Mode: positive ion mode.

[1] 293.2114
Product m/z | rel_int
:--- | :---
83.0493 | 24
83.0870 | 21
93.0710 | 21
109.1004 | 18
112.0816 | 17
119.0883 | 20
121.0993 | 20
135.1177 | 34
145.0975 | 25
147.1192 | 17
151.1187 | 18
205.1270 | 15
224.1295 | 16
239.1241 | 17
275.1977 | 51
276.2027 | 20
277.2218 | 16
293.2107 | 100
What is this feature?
Fragments with one fitting formula: 135.1177 C10H15+, 109.1004 C8H13+, 93.0710 C7H9+. Formula: undetermined. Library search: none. RT = 2.9 min

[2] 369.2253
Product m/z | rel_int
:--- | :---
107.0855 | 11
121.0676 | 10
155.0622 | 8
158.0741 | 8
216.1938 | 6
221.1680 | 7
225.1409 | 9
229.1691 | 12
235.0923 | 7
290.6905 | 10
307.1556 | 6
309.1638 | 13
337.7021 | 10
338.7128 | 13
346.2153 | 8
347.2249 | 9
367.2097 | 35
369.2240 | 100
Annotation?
Composition C18H34NaO6+; not identified further. Another ion of the same compound would help confirm this. RT = 2.9 min

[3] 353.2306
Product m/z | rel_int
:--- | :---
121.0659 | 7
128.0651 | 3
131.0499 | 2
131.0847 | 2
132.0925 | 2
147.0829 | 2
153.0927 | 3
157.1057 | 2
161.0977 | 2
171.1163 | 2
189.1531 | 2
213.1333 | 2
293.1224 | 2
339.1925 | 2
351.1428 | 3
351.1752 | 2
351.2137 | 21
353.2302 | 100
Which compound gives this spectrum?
Tentative composition C18H34NaO5+. A better scan would help confirm this. RT = 2.9 min

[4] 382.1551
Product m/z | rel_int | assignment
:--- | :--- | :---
109.0291 | 5 | C6H5O2+
134.0458 | 25 | 
151.0865 | 4 | C8H11N2O+
155.0609 | 6 | 
167.0284 | 6 | C7H7N2OS+
182.0494 | 100 | 
183.0478 | 9 | C9H11O2S+ (C7H13N5O2 lost)
194.0525 | 16 | 
211.1516 | 4 | C13H23S+ (C3HN5O4 lost)
225.1062 | 5 | C11H17N2OS+ (C5H7N3O3 lost)
228.0686 | 5 | C10H14NO3S+ (C6H10N4O lost)
249.0947 | 4 | 
250.1115 | 44 | 
251.1234 | 5 | 
342.0726 | 4 | 
380.2017 | 5 | 
380.2438 | 6 | 
382.1552 | 58 | C16H24N5O4S+ (precursor)
Best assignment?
C16H24N5O4S+; most likely C16H23N5O4S as [M+H]+. No structure assigned. Class: Purine nucleosides. RT = 3.0 min.
Structure candidates for C16H23N5O4S [M+H]+, most likely first: CSc1nc(NCC=C(C)C)c2ncn(C3OC(CO)C(O)C3O)c2n1, p=0.38; C=C(C)CCNc1nc(SC)nc2c1ncn2C1OC(CO)C(O)C1O, p=0.08; CSc1nc2c(NCC=C(C)C)ncnc2n1C1OC(CO)C(O)C1O, p=0.04; not listed, p=0.50

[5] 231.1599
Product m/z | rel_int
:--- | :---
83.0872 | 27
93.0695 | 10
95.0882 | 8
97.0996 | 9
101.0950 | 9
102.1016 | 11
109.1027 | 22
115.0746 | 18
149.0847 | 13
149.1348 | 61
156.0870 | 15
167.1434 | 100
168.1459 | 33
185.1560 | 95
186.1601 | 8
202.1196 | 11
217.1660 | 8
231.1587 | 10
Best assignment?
Composition C12H23O4+; not identified further. A better scan would help confirm this. RT = 3.0 min

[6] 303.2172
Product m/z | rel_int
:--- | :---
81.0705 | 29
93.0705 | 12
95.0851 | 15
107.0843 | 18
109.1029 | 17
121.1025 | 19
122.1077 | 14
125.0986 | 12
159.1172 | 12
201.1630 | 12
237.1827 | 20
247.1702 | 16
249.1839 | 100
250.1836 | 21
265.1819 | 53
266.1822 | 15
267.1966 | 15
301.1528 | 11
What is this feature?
Composition C16H31O5+; not identified further. RT = 3.0 min

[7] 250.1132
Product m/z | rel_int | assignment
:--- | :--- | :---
81.0713 | 1 | 
119.0892 | 2 | 
121.0651 | 1 | 
121.1046 | 2 | 
127.1355 | 2 | 
134.0470 | 24 | C5H4N5+ (C6H12S lost)
147.0817 | 1 | 
150.0005 | 6 | 
152.0595 | 3 | 
165.0244 | 8 | 
167.0268 | 4 | 
182.0501 | 83 | C6H8N5S+ (C5H8 lost)
183.0553 | 5 | 
189.0148 | 2 | 
194.0480 | 7 | 
205.1793 | 2 | 
235.0313 | 2 | 
250.1130 | 100 | C11H16N5S+ (precursor)
What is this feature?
Tentative composition C11H16N5S+. A better scan would help confirm this. RT = 3.0 min.
Structure candidates for C11H15N5S [M+H]+, most likely first: N-(3-methylbut-2-enyl)-2-methylsulfanyl-7H-purin-6-amine, CSc1nc(NCC=C(C)C)c2[nH]cnc2n1, p=0.22; not listed, p=0.78

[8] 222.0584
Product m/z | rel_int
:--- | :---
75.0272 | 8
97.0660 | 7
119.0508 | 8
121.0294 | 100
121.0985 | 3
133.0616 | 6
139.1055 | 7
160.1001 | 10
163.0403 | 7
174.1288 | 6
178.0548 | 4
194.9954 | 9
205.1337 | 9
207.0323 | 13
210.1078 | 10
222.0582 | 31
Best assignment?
Candidate ion formulas, none certain: C11H12NO2S+, score 0.20. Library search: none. RT = 3.0 min

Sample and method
Organism or sample type: Homo sapiens
Instrument: maXis
Method: RP C18 LC-MS/MS positive, maXis qTOF
Material: feces (swab extract)
Extract: 90% ethanol
Dataset: AMG 500 antibiotics 09222016
MassIVE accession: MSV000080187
